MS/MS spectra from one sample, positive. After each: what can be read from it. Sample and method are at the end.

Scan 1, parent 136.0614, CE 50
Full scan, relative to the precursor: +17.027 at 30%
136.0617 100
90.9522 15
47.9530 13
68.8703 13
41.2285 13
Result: Ion formula C5H6N5+; adduct and structure open. This scan alone may not settle the call. Eluted at 19.1 min.

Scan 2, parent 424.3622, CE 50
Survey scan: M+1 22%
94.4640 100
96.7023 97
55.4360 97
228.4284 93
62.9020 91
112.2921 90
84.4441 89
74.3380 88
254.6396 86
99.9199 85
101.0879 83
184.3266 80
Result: Ion formula probably C22H50NO6+. This scan alone may not settle the call. Some main peaks are unassigned, so the spectrum may be mixed. Eluted at 19.1 min.

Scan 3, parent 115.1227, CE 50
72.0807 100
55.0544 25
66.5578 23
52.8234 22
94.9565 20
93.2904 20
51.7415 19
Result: Ion formula C6H15N2+; adduct and structure open. Confidence 1.00. Eluted at 19.1 min.
Fragment ions: m/z 55.0544 C4H7+; m/z 72.0807 C4H10N+

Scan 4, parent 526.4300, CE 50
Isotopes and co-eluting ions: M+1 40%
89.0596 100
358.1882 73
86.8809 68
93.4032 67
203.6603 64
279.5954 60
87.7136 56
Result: Ion formula probably C27H60NO8+. This scan alone may not settle the call. Some main peaks are unassigned, so the spectrum may be mixed. Eluted at 19.1 min.

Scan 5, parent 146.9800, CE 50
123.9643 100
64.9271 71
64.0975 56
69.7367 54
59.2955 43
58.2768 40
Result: Reads as inorganic or metal-containing ion. This scan alone may not settle the call. Confidence 0.78. Eluted at 19.1 min.

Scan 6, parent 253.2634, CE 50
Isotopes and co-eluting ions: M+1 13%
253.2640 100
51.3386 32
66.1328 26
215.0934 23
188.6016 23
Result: Ion formula probably C16H33N2+. This scan alone may not settle the call. Some main peaks are unassigned, so the spectrum may be mixed. Eluted at 19.1 min.

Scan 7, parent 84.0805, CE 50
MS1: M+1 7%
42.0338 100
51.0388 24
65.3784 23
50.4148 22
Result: Ion formula C5H10N+; adduct and structure open. May be an in-source fragment. Confidence 0.99. Eluted at 19.1 min.
Fragment ions: m/z 42.0338 C2H4N+

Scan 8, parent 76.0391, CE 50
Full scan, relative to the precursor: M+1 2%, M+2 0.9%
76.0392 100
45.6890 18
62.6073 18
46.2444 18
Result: Ion formula probably C2H6NO2+. This scan alone may not settle the call. Eluted at 19.1 min.

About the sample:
Mass spectrometer: Thermo Orbitrap Exploris 240
Sample: run type: blank
Project: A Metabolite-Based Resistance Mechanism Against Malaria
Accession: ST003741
